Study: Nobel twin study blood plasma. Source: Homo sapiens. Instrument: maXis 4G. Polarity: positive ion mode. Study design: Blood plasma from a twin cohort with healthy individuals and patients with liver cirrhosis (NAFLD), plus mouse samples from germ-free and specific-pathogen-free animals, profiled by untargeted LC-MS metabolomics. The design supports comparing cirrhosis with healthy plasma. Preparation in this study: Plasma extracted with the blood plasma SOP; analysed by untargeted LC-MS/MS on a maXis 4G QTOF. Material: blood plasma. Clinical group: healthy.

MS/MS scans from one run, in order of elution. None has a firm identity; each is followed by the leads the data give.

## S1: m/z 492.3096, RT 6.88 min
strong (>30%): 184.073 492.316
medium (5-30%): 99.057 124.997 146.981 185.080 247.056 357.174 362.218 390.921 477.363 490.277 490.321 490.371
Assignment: C24H47NO7P+; most likely C24H46NO7P as [M+H]+. No structure assigned. Class: Glycerophospholipids. This scan alone may not settle the call. Estimated probability 0.72.
Peak formulas, by exact mass: 185.080 C9H13O4+; 184.073 C5H15NO4P+

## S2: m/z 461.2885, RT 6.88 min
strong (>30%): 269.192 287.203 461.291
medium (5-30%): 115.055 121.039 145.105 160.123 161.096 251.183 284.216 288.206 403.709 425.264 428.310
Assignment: Tentative composition C27H41O6+. This scan alone may not settle the call.

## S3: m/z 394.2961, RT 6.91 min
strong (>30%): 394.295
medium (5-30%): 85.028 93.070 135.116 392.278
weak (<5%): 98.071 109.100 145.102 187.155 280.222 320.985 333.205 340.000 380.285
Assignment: Tentative composition C23H40NO4+.

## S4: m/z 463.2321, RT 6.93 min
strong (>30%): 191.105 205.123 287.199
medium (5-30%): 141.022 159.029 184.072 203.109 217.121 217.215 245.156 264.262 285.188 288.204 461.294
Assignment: Composition C25H35O8+; not identified further. This scan alone may not settle the call.

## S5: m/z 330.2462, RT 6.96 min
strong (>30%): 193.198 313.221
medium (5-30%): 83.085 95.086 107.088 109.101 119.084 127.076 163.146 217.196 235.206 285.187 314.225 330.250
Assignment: Tentative composition C18H36NO2S+. This scan alone may not settle the call.

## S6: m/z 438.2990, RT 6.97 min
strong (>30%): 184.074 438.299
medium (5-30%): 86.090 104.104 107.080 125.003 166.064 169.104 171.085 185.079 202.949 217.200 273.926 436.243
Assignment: Tentative composition C21H45NO6P+. This scan alone may not settle the call. Estimated probability 0.79.
Peak formulas, by exact mass: 438.299 C21H45NO6P+ (precursor); 184.074 C5H15NO4P+; 166.064 C5H13NO3P+

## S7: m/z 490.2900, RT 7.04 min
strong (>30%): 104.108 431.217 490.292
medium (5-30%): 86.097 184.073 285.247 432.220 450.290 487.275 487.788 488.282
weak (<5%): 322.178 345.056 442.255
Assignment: A weak lead: LPC 14:0, C22H46NO7P, [M+Na]+. Estimated probability 0.56.
Peak formulas, by exact mass: 490.292 C22H46NNaO7P+ (precursor); 431.217 C19H37NaO7P+ (C3H9N lost); 322.178 C14H29NO5P+; 104.108 C5H14NO+; 86.097 C5H12N+

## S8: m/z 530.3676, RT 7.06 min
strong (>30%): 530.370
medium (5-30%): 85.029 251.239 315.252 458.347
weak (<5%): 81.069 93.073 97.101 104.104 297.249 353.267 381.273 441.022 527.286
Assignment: Low-mass fragments fit 97.101 C7H13+, 85.029 C4H5O2+.
